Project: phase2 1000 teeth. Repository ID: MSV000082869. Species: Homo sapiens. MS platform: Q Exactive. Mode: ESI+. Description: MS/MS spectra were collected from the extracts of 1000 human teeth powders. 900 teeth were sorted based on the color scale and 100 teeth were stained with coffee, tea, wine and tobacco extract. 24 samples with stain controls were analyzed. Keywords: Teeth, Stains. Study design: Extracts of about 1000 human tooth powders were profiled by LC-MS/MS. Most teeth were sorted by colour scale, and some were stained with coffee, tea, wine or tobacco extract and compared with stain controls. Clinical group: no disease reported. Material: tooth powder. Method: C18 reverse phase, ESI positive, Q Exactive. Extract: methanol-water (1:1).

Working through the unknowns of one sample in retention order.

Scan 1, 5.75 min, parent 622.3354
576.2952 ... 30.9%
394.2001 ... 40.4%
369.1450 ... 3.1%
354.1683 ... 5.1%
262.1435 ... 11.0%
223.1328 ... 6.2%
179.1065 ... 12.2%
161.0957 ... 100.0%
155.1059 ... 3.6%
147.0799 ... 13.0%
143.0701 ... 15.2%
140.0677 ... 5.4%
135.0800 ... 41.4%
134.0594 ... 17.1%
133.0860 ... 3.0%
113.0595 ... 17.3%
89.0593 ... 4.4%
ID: Mass differences fit C2H6O to 576.2952. Small ions: 143.0701 C7H11O3+, 113.0595 C6H9O2+. Formula candidates: C36H48NO8+ 0.41.

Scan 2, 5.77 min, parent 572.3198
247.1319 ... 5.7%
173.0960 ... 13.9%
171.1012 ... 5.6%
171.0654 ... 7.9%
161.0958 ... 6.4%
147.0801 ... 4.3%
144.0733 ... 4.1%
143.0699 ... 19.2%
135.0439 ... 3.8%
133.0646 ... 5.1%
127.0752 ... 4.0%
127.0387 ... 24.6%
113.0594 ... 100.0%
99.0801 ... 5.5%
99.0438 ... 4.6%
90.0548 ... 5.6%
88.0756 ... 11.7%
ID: Ion formula probably C32H46NO8+. Confidence 0.60.
Peak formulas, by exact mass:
  247.1319 = C15H19O3+
  173.0960 = C12H13O+
  171.1012 = C9H15O3+
  171.0654 = C8H11O4+
  161.0958 = C11H13O+
  147.0801 = C10H11O+
  143.0699 = C7H11O3+
  133.0646 = C9H9O+
  127.0387 = C6H7O3+
  113.0594 = C6H9O2+
  99.0801 = C6H11O+
  99.0438 = C5H7O2+
  90.0548 = C3H8NO2+
  88.0756 = C4H10NO+

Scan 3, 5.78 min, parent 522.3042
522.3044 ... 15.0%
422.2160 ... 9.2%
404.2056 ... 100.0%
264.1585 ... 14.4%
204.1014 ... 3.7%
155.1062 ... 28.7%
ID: Ion formula probably C28H44NO8+. Confidence 0.81.
Peak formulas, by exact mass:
  522.3044 = C28H44NO8+ (precursor)
  422.2160 = C22H32NO7+ loss of C6H12O
  404.2056 = C22H30NO6+ loss of C6H14O2
  264.1585 = C15H22NO3+
  155.1062 = C9H15O2+

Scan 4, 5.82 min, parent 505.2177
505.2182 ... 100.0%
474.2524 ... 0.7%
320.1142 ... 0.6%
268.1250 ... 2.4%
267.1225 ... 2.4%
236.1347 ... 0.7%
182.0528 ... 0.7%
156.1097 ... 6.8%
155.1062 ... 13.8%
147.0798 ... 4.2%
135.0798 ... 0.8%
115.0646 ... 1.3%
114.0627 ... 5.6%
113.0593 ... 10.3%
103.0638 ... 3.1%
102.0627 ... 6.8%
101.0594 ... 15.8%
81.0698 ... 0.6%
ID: Small ions: 155.1062 C9H15O2+, 101.0594 C5H9O2+.

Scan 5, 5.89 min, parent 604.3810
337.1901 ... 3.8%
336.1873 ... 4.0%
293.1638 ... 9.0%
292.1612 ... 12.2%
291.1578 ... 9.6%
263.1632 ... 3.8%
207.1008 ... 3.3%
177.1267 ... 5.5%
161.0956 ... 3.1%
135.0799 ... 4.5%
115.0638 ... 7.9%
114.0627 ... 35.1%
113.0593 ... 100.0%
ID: [M+NH4]+ of C34H50O8, probably Cc1cc(CCC(=O)OCCOCCOCCOC(=O)CCc2cc(C)c(O)c(C(C)(C)C)c2)cc(C(C)(C)C)c1O. Class: Benzene and substituted derivatives. This scan alone may not settle the call. Confidence 0.76.
Candidates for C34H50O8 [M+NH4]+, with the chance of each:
  Cc1cc(CCC(=O)OCCOCCOCCOC(=O)CCc2cc(C)c(O)c(C(C)(C)C)c2)cc(C(C)(C)C)c1O: 0.76
  none of these: 0.24
Peak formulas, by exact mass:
  291.1578 = C17H23O4+
  177.1267 = C12H17O+ from *Cc1cc(C)c(O)c(C(C)(C)C)c1
  135.0799 = C9H11O+
  113.0593 = C6H9O2+

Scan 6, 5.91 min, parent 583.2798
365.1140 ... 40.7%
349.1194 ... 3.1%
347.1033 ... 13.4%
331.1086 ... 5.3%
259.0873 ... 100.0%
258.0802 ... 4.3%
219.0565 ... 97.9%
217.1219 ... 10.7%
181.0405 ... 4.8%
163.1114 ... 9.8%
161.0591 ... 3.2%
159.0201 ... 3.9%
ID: Small ions: 163.1114 C11H15O+. Formula candidates: C33H44O7P+ 0.36.

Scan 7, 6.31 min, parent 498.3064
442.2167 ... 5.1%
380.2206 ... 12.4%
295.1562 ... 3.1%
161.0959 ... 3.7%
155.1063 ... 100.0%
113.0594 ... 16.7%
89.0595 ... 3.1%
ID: Small ions: 155.1063 C9H15O2+.

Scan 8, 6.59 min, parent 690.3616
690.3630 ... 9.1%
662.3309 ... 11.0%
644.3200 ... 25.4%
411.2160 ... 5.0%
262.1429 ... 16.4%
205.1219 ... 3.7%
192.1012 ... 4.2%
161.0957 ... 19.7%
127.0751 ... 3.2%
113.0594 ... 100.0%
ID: Mass differences fit C2H4 to 662.3309, C2H6O to 644.3200. Formula candidates: C40H52NO9+ 0.40.

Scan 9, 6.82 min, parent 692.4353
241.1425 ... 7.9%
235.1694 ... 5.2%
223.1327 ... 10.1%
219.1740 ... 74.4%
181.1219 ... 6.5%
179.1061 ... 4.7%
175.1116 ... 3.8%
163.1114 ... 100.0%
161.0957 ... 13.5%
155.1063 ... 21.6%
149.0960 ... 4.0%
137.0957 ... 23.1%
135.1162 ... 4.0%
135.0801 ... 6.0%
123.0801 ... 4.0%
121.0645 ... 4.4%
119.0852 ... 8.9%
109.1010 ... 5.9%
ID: Ion formula probably C38H62NO10+. Confidence 0.58.
Peak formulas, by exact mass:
  241.1425 = C13H21O4+
  235.1694 = C15H23O2+
  223.1327 = C13H19O3+
  219.1740 = C15H23O+
  181.1219 = C11H17O2+
  179.1061 = C11H15O2+
  163.1114 = C11H15O+
  161.0957 = C11H13O+
  155.1063 = C9H15O2+
  149.0960 = C10H13O+
  137.0957 = C9H13O+
  135.0801 = C9H11O+
  121.0645 = C8H9O+
  119.0852 = C9H11+
  109.1010 = C8H13+

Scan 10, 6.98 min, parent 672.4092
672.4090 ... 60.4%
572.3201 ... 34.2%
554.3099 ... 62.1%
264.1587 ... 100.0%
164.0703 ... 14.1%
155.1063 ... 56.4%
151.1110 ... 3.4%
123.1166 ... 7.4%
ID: Formula candidates: C38H58NO9+ 0.57. Under C38H58NO9+: fragment formulas: 572.3201 C32H46NO8+, 554.3099 C32H44NO7+, 264.1587 C15H22NO3+, 164.0703 C9H10NO2+, 155.1063 C9H15O2+, 123.1166 C9H15+.
